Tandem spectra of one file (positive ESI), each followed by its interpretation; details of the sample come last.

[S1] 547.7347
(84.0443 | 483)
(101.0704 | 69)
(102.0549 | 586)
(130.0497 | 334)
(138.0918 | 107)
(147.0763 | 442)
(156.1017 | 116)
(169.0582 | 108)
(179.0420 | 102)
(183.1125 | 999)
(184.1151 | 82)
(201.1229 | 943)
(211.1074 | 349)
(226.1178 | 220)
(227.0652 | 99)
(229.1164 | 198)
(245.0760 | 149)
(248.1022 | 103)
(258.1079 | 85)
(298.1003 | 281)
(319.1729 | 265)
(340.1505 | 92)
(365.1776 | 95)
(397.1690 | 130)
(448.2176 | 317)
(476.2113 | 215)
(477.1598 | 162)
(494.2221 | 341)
Small ions: 156.1017 C8H14NO2+, 147.0763 C5H11N2O3+, 130.0497 C5H8NO3+, 102.0549 C4H8NO2+, 101.0704 C4H9N2O+, 84.0443 C4H6NO+. Possible markers: 84.0443 (glutamate or glutamine fragment). No formula scored well. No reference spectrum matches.

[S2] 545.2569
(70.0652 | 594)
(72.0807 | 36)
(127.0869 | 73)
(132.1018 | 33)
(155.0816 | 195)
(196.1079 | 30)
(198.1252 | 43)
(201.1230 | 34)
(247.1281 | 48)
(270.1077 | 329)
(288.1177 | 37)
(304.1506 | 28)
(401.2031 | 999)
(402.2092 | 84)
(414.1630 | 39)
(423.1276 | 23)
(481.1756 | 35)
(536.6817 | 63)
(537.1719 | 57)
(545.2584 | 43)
Small ions: 155.0816 C7H11N2O2+, 127.0869 C6H11N2O+, 70.0652 C4H8N+. Possible markers: 70.0652 (proline immonium). No formula scored well. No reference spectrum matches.

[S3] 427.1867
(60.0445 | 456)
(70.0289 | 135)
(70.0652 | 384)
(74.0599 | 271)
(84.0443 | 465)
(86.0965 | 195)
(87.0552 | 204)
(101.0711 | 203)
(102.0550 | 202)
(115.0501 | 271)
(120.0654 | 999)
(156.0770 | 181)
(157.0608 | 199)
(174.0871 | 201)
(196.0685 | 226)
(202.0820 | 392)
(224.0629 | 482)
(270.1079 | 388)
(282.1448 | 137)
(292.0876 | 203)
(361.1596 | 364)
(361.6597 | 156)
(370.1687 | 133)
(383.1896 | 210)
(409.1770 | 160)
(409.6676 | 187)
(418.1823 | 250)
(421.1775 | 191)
Small ions: 174.0871 C6H12N3O3+, 157.0608 C6H9N2O3+, 156.0770 C6H10N3O2+, 120.0654 C4H10NO3+, 115.0501 C4H7N2O2+, 102.0550 C4H8NO2+, 101.0711 C4H9N2O+, 87.0552 C3H7N2O+, 86.0965 C5H12N+, 84.0443 C4H6NO+, 74.0599 C3H8NO+, 70.0652 C4H8N+, 70.0289 C3H4NO+, 60.0445 C2H6NO+. Possible markers: 86.0965 (leucine or isoleucine immonium), 84.0443 (glutamate or glutamine fragment), 70.0652 (proline immonium). No formula scored well. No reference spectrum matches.

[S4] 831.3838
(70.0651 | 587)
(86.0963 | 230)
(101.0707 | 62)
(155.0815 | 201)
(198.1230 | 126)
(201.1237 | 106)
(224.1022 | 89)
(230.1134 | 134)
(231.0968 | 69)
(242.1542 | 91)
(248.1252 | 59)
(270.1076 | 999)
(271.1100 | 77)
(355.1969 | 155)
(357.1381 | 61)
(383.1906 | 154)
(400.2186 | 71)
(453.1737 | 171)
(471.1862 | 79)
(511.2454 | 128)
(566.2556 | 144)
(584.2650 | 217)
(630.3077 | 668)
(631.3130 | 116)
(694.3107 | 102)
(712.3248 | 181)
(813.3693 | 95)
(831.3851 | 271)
Likely formula C33H54N10O15 ([M+H]+, ion C33H55N10O15+). Confidence 0.80.
Peak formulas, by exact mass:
70.0651 C4H8N+
86.0963 C5H12N+
101.0707 C4H9N2O+
155.0815 C7H11N2O2+
198.1230 C9H16N3O2+
201.1237 C9H17N2O3+
224.1022 C10H14N3O3+
230.1134 C9H16N3O4+
231.0968 C9H15N2O5+
242.1542 C16H20NO+
248.1252 C10H14N7O+
270.1076 C11H16N3O5+
694.3107 C26H46N8O14+•
712.3248 C29H46N9O12+
831.3851 precursor

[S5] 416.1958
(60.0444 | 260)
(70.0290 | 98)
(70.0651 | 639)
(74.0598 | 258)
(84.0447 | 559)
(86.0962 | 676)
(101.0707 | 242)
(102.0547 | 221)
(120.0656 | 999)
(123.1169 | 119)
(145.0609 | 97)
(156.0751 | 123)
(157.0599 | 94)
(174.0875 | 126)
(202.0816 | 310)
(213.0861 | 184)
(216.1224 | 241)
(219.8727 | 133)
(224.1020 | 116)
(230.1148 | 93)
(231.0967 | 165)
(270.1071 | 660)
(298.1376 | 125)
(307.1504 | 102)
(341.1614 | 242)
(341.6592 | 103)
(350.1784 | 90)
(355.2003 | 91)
Small ions: 174.0875 C6H12N3O3+, 145.0609 C5H9N2O3+, 123.1169 C9H15+, 120.0656 C4H10NO3+, 102.0547 C4H8NO2+, 101.0707 C4H9N2O+, 86.0962 C5H12N+, 84.0447 C4H6NO+, 74.0598 C3H8NO+, 70.0651 C4H8N+, 70.0290 C3H4NO+, 60.0444 C2H6NO+. Possible markers: 86.0962 (leucine or isoleucine immonium), 84.0447 (glutamate or glutamine fragment), 70.0651 (proline immonium). No formula scored well. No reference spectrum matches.

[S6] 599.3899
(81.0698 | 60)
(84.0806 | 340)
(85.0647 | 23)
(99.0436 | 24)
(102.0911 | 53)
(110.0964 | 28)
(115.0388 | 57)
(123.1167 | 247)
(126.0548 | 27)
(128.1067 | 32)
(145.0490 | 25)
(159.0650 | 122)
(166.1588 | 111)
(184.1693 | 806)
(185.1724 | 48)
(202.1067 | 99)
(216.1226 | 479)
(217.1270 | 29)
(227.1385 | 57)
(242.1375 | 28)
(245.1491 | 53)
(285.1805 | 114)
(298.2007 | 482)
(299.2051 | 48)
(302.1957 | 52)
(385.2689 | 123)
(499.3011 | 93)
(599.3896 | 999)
Tentative composition C31H55N2O9+. Confidence 0.67.
Peak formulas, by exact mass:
81.0698 C6H9+
84.0806 C5H10N+
102.0911 C5H12NO+
115.0388 C5H7O3+
123.1167 C9H15+
159.0650 C7H11O4+
166.1588 C11H20N+
184.1693 C11H22NO+
202.1067 C9H16NO4+
216.1226 C10H18NO4+
227.1385 C11H19N2O3+
245.1491 C11H21N2O4+
285.1805 C14H25N2O4+
298.2007 C16H28NO4+
302.1957 C15H28NO5+
385.2689 C20H37N2O5+
499.3011 C25H43N2O8+
599.3896 precursor

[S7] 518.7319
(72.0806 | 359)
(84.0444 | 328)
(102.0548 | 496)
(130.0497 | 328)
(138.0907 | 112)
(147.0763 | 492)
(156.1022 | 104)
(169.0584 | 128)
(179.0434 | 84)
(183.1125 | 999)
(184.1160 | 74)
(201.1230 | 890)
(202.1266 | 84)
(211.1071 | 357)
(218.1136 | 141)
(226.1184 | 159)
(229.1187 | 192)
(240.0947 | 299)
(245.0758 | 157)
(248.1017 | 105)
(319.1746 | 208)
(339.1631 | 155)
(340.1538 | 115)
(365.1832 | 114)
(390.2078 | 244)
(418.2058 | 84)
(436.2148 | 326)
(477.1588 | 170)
Small ions: 156.1022 C8H14NO2+, 147.0763 C5H11N2O3+, 138.0907 C8H12NO+, 130.0497 C5H8NO3+, 102.0548 C4H8NO2+, 84.0444 C4H6NO+, 72.0806 C4H10N+. Possible markers: 84.0444 (glutamate or glutamine fragment). No formula scored well. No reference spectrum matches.

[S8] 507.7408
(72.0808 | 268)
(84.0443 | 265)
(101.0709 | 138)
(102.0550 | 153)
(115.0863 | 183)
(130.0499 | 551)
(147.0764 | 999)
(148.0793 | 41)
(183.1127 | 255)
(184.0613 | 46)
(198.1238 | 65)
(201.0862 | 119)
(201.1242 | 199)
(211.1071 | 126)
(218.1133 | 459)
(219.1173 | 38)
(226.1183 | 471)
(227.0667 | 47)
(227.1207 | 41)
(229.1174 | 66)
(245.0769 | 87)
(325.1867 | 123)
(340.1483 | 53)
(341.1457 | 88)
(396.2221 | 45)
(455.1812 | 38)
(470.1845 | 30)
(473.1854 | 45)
Small ions: 147.0764 C5H11N2O3+, 130.0499 C5H8NO3+, 115.0863 C5H11N2O+, 102.0550 C4H8NO2+, 101.0709 C4H9N2O+, 84.0443 C4H6NO+, 72.0808 C4H10N+. Possible markers: 84.0443 (glutamate or glutamine fragment). No formula scored well. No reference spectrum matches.
